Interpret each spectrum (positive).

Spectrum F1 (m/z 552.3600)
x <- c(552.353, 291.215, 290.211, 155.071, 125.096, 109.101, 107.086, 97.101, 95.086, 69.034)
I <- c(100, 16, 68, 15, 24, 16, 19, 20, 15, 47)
Small ions: 155.071 C8H11O3+, 109.101 C8H13+, 107.086 C8H11+, 97.101 C7H13+, 95.086 C7H11+. No formula scored well. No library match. Observed at 189 s.

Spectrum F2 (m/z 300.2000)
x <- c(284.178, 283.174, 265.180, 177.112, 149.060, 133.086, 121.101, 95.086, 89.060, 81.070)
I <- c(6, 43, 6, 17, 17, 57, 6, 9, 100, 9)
Mass differences fit NH3 to 283.174. Likely Hexaethylene glycol, OCCOCCOCCOCCOCCOCCO (C12H26O7, [M+NH4]+). Class: Organooxygen compounds. Observed at 195 s.
Ranked candidates for C12H26O7 [M+NH4]+: Hexaethylene glycol, OCCOCCOCCOCCOCCOCCO 88%; none of these 12%

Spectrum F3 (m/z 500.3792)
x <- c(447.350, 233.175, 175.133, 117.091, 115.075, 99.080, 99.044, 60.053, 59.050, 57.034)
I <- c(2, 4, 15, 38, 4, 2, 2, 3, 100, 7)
Likely PPG (8), CC(O)COC(C)COC(C)COC(C)COC(C)COC(C)COC(C)COC(C)CO (C24H50O9, [M+NH4]+). Observed at 187 s.
Ranked candidates for C24H50O9 [M+NH4]+: PPG (8), CC(O)COC(C)COC(C)COC(C)COC(C)COC(C)COC(C)COC(C)CO 71%; CC(O)COC(C)COC(C)COC(C)COCC(C)OCC(C)OCC(C)OCC(C)O 6%; none of these 23%

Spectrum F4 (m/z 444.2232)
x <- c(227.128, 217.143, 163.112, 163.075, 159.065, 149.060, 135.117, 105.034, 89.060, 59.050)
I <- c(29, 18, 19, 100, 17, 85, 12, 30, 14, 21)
Ion C21H34NO9+, likely [M+NH4]+ of C21H30O9; structure open. A better scan would help confirm this. Observed at 195 s.

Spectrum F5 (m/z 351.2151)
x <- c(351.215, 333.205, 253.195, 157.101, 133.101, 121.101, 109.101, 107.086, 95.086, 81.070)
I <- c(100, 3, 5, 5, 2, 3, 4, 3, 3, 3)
Mass differences fit H2O to 333.205. Ion formula C20H31O5+; adduct and structure open. A better scan would help confirm this. Observed at 193 s.

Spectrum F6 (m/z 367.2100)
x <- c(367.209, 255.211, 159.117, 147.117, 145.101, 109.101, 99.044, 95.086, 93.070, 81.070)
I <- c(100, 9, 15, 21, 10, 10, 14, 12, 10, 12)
Ion C20H31O6+, likely [M+H]+ of C20H30O6; structure open. A better scan would help confirm this. Observed at 188 s.

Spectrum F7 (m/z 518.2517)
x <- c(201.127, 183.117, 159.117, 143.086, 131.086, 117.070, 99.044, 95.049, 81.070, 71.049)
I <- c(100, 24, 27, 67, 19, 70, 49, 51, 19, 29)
Small ions: 159.117 C12H15+, 143.086 C11H11+, 131.086 C10H11+, 117.070 C9H9+, 81.070 C6H9+. No formula scored well. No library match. Observed at 193 s.

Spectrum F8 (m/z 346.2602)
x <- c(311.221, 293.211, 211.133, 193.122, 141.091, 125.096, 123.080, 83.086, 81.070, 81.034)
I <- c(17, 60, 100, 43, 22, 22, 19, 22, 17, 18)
Ion C18H36NO5+, likely [M+NH4]+ of C18H32O5; structure open. Observed at 190 s.

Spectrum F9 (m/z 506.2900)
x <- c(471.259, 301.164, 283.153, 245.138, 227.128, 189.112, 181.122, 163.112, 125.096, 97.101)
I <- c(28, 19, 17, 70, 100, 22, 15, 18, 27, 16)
Small ions: 97.101 C7H13+. Tentative formulas, best first: C28H44NO5S+, score 0.08. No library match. Observed at 187 s.

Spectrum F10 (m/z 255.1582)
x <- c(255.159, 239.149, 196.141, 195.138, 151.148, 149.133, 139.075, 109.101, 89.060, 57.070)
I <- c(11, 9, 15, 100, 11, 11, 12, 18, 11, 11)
Mass differences fit C2H4O2 to 195.138, C6H10O4 to 109.101. Ion C14H23O4+, likely [M+H]+ of C14H22O4; structure open. Observed at 195 s.

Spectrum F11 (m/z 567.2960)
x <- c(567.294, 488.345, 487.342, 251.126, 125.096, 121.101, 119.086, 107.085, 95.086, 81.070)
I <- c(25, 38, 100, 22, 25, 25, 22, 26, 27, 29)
Mass differences fit SO3 to 487.342. Small ions: 121.101 C9H13+, 119.086 C9H11+, 107.085 C8H11+, 95.086 C7H11+, 81.070 C6H9+. No formula scored well. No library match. Observed at 191 s.

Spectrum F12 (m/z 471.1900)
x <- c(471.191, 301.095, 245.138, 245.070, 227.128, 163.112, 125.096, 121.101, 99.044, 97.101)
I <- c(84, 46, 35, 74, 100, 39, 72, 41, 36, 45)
Small ions: 121.101 C9H13+, 97.101 C7H13+. No formula scored well. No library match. Observed at 186 s.

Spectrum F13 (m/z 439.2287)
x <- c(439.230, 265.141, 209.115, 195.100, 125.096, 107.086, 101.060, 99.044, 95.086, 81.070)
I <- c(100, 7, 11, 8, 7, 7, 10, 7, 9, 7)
Ion C21H36NaO8+, likely [M+Na]+ of C21H36O8; structure open. A better scan would help confirm this. Observed at 190 s.

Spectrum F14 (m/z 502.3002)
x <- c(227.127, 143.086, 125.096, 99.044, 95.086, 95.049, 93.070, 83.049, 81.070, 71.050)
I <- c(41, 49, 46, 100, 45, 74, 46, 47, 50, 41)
Small ions: 143.086 C11H11+, 95.086 C7H11+, 93.070 C7H9+, 81.070 C6H9+. Tentative formulas, best first: C25H44NO9+, score 0.42. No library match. Observed at 194 s.

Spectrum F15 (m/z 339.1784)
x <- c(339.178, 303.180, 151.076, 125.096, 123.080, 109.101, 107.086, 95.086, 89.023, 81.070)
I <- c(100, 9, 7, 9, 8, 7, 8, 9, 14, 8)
Ion C16H28NaO6+, likely [M+Na]+ of C16H28O6; structure open. This ion alone may not settle the call. Observed at 191 s.

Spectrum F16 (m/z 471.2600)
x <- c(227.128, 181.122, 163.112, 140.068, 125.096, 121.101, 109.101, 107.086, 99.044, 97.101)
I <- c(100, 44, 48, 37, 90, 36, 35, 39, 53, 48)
Best ion formula, uncertain: C24H39O9+. Observed at 187 s.

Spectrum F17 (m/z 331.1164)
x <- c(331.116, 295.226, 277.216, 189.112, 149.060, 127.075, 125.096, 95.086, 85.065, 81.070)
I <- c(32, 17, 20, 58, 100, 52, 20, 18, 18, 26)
Ion C18H19O6+, likely [M+H]+ of C18H18O6; structure open. A better scan would help confirm this. Observed at 188 s.

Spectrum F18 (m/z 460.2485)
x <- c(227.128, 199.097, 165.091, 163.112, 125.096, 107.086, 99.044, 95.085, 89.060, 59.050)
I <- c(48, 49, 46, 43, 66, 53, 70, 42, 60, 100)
Small ions: 107.086 C8H11+, 95.085 C7H11+, 89.060 C4H9O2+, 59.050 C3H7O+. Possible markers: 89.060 (polyethylene glycol unit). No formula scored well. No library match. Observed at 185 s.

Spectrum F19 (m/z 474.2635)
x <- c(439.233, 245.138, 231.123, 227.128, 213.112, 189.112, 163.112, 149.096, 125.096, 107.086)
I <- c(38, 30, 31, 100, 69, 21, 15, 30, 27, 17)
Small ions: 107.086 C8H11+. No formula scored well. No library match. Observed at 191 s.

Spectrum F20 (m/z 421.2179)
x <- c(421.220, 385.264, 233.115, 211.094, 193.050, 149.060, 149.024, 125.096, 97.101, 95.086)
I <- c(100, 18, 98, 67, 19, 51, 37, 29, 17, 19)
Small ions: 97.101 C7H13+, 95.086 C7H11+. No formula scored well. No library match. Observed at 197 s.

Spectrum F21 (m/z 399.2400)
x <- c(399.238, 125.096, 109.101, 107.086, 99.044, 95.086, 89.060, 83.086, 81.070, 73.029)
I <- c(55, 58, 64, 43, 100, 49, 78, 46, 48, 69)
Best ion formula, uncertain: C21H35O7+. A better scan would help confirm this. Observed at 193 s.

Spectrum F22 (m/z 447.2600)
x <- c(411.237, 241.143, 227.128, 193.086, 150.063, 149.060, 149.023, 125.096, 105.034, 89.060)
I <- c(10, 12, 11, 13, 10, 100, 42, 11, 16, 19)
Best ion formula, uncertain: C22H39O9+. This ion alone may not settle the call. Observed at 196 s.

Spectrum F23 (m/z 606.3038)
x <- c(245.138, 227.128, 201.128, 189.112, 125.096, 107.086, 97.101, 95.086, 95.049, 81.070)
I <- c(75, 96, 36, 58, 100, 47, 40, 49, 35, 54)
Small ions: 107.086 C8H11+, 97.101 C7H13+, 95.086 C7H11+, 81.070 C6H9+. Tentative formulas, best first: C28H49NO11P+, score 0.18. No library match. Observed at 194 s.

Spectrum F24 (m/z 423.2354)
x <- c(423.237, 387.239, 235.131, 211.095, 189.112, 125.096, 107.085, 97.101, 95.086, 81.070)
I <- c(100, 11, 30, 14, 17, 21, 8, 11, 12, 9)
Ion C21H36NaO7+, likely [M+Na]+ of C21H36O7; structure open. Observed at 188 s.

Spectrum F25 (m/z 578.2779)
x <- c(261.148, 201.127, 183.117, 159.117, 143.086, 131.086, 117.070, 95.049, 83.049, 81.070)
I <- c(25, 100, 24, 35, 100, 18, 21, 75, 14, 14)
Ion C26H44NO13+, likely [M+NH4]+ of C26H40O13; structure open. Observed at 194 s.

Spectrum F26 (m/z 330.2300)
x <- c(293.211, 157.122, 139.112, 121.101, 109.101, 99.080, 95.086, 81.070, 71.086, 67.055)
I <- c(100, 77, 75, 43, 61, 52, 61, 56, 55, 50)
Best ion formula, uncertain: C17H32NO5+. This ion alone may not settle the call. Observed at 189 s.

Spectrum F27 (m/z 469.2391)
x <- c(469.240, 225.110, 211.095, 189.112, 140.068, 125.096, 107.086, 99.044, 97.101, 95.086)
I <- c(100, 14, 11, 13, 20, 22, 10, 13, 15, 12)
Best ion formula, uncertain: C22H38NaO9+. Observed at 192 s.

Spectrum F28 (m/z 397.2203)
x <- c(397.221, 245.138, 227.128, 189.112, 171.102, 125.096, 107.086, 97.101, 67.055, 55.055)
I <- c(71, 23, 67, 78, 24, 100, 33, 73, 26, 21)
Best ion formula, uncertain: C21H33O7+. The call may need more than this one scan. Observed at 186 s.

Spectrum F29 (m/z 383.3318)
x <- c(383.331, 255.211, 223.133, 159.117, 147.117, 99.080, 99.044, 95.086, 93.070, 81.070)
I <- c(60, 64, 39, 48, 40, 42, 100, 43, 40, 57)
Best ion formula, uncertain: C27H43O+. Observed at 190 s.

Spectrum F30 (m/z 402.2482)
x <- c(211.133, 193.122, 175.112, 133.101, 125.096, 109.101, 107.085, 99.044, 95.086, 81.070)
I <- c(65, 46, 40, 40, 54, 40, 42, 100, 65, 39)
Ion C20H36NO7+, likely [M+NH4]+ of C20H32O7; structure open. Observed at 186 s.

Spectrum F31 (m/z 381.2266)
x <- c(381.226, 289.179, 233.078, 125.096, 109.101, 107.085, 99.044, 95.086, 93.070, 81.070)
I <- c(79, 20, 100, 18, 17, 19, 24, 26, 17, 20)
Ion formula C21H33O6+; adduct and structure open. A better scan would help confirm this. Observed at 194 s.

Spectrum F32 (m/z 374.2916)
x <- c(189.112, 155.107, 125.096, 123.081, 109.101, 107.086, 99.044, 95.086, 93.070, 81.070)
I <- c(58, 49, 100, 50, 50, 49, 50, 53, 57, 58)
Best ion formula, uncertain: C20H40NO5+. This ion alone may not settle the call. Observed at 191 s.

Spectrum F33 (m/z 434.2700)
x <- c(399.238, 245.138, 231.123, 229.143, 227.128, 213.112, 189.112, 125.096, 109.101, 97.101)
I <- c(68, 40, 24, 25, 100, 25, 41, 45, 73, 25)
Small ions: 109.101 C8H13+, 97.101 C7H13+. No formula scored well. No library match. Observed at 191 s.

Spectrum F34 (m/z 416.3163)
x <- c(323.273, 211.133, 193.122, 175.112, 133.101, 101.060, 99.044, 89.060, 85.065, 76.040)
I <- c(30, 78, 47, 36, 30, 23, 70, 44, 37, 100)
[M+H-H2O]+ of C26H43NO4; probably Glycolithocholic acid, CC(CCC(=O)NCC(=O)O)C1CCC2C3CCC4CC(O)CCC4(C)C3CCC12C or a near isomer. Class: Steroids and steroid derivatives. Observed at 196 s.

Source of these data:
Sample origin: Homo sapiens
Mass spectrometer: Q Exactive
Sample metadata: time: day 6; extract: ethanol-water (9:1); method: C18 reverse phase, positive ESI, Q Exactive; material: feces
